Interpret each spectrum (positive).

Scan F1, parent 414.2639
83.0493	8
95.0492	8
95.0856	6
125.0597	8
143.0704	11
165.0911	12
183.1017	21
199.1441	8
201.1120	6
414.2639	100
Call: Formula candidates: C25H36NO4+ (90% of fragment height). Assuming C25H36NO4+: fragments: 201.1120 C10H17O4+, 183.1017 C10H15O3+, 165.0911 C10H13O2+, 143.0704 C7H11O3+, 125.0597 C7H9O2+, 95.0856 C7H11+, 95.0492 C6H7O+, 83.0493 C5H7O+. Retention time: 419 s.

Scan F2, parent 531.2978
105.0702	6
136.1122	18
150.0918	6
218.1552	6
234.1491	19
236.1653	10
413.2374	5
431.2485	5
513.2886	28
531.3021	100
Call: Precursor loses H2O to 513.2886. Low-mass fragments fit 150.0918 C9H12NO+, 136.1122 C9H14N+, 105.0702 C8H9+. Retention time: 443 s.

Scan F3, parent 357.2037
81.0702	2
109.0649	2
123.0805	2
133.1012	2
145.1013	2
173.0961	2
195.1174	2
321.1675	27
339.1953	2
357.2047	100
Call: The ion is C20H30NaO4+. This ion alone may not settle the call. Retention time: 486 s.

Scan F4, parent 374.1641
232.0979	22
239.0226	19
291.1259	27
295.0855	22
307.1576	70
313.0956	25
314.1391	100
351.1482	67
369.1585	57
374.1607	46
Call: Unknown. Retention time: 546 s.

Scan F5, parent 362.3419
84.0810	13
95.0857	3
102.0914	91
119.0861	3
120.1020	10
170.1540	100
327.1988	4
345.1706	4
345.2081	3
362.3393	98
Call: Formula candidates: C24H44NO+ (59% of fragment height). Top candidate: [M+H]+ of C24H43NO. Assuming C24H44NO+: main product ions: 170.1540 C10H20NO+, 102.0914 C5H12NO+, 84.0810 C5H10N+. Retention time: 568 s.

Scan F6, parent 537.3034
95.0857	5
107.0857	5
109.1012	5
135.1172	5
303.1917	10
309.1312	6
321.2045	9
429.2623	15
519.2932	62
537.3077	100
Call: Precursor loses H2O to 519.2932. Low-mass fragments fit 135.1172 C10H15+, 109.1012 C8H13+, 107.0857 C8H11+, 95.0857 C7H11+. Retention time: 581 s.

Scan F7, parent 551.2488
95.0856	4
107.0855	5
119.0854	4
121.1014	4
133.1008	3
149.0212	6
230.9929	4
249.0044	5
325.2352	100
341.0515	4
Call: Probably SQMG 14:0, C23H44O11S, as [M+Na]+. Confidence 0.76. Retention time: 586 s.
Peaks: 107.0855: C8H11+; 249.0044: C6H10NaO7S+; 325.2352: C17H34NaO4+; 341.0515: C9H18NaO10S+

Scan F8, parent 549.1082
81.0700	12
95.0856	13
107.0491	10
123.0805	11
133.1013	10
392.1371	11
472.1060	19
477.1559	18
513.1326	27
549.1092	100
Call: Precursor loses HCl to 513.1326. Low-mass fragments fit 133.1013 C10H13+, 123.0805 C8H11O+, 107.0491 C7H7O+, 95.0856 C7H11+, 81.0700 C6H9+. Retention time: 598 s.

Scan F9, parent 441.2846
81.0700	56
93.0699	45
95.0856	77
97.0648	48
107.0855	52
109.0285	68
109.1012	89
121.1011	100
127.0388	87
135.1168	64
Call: Low-mass fragments fit 135.1168 C10H15+, 127.0388 C6H7O3+, 121.1011 C9H13+, 109.1012 C8H13+, 109.0285 C6H5O2+, 107.0855 C8H11+, 97.0648 C6H9O+, 95.0856 C7H11+, 93.0699 C7H9+, 81.0700 C6H9+. Retention time: 613 s.

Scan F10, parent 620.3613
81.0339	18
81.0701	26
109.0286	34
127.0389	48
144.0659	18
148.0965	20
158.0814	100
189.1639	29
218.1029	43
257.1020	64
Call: Low-mass fragments fit 158.0814 C7H12NO3+, 148.0965 C6H14NO3+, 144.0659 C6H10NO3+, 127.0389 C6H7O3+, 109.0286 C6H5O2+, 81.0701 C6H9+, 81.0339 C5H5O+. Retention time: 621 s.

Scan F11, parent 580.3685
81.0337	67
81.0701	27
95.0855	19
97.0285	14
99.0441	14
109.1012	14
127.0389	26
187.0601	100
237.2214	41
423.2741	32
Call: Ion C28H54NO11+, likely [M+NH4]+ of C28H50O11; structure open. This scan alone may not settle the call. Confidence 0.91. Retention time: 629 s.
Peaks: 81.0337: C5H5O+; 81.0701: C6H9+; 95.0855: C7H11+; 97.0285: C5H5O2+; 99.0441: C5H7O2+; 109.1012: C8H13+; 127.0389: C6H7O3+; 187.0601: C8H11O5+; 237.2214: C16H29O+

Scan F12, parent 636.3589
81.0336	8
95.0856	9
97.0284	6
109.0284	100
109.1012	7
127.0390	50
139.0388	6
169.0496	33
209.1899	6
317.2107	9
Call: Ion C30H54NO13+, likely [M+NH4]+ of C30H50O13; structure open. Confidence 0.86. Retention time: 632 s.
Peaks: 81.0336: C5H5O+; 95.0856: C7H11+; 97.0284: C5H5O2+; 109.0284: C6H5O2+; 109.1012: C8H13+; 127.0390: C6H7O3+; 139.0388: C7H7O3+; 169.0496: C8H9O4+; 209.1899: C14H25O+; 317.2107: C20H29O3+

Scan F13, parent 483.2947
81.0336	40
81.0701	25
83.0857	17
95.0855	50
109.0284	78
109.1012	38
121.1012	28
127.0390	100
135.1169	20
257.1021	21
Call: Formula candidates: C26H43O8+ (100% of fragment height). Assuming C26H43O8+: peaks explained: 257.1021 C12H17O6+, 135.1169 C10H15+, 127.0390 C6H7O3+, 121.1012 C9H13+, 109.1012 C8H13+, 109.0284 C6H5O2+, 95.0855 C7H11+, 83.0857 C6H11+, 81.0701 C6H9+, 81.0336 C5H5O+. Retention time: 634 s.

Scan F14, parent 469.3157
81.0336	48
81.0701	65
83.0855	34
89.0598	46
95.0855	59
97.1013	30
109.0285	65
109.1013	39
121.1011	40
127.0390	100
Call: Tentative composition C26H45O7+. Confidence 0.65. Retention time: 638 s.
Candidates for C26H44O7 [M+H]+, with the chance of each: CC1(C)CC(OC2OC(CO)C(O)C(O)C2O)CC2(C)C1CCC13CC(CCC12)C(C)(O)C3 20%; CCC=CCC=CCC=CCCCCCCCC(=O)OCC1OC(OCC)C(O)C(O)C1O 9%; something else 71%
Peaks: 81.0336: C5H5O+; 81.0701: C6H9+; 83.0855: C6H11+; 95.0855: C7H11+; 97.1013: C7H13+; 109.0285: C6H5O2+; 109.1013: C8H13+; 121.1011: C9H13+; 127.0390: C6H7O3+

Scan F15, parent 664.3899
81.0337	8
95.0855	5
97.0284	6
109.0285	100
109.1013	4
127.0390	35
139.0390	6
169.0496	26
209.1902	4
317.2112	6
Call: Ion C32H58NO13+, likely [M+NH4]+ of C32H54O13; structure open. Confidence 0.89. Retention time: 646 s.
Peaks: 81.0337: C5H5O+; 95.0855: C7H11+; 97.0284: C5H5O2+; 109.0285: C6H5O2+; 109.1013: C8H13+; 127.0390: C6H7O3+; 139.0390: C7H7O3+; 169.0496: C8H9O4+; 317.2112: C20H29O3+

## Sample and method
Source given for the study: environmental samples
Instrument: Q Exactive
Sample: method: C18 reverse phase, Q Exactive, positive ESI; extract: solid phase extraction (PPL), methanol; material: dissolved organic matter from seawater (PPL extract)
Data set: Lab ETNP 2017 and 2018
